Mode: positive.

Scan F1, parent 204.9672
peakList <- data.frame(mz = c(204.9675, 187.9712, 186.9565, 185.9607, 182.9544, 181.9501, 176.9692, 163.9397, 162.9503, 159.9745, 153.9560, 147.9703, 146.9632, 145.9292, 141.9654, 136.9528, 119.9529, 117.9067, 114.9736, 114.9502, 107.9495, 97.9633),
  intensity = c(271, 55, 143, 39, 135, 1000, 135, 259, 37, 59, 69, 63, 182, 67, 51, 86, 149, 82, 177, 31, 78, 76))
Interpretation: Reads as inorganic or metal-containing ion. Estimated probability 0.80. It comes off at 10.4 min.

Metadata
Sample origin: Homo sapiens
MS platform: maXis
Preparation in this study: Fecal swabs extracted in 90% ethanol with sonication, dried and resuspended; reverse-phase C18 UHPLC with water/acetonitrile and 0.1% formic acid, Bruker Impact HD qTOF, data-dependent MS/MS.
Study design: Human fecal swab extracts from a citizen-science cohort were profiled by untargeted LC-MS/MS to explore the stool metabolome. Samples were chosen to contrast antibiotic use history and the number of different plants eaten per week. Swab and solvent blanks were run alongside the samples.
Extract: 90% ethanol
Material: feces (swab extract)
Title: AMG 500 09202016
Repository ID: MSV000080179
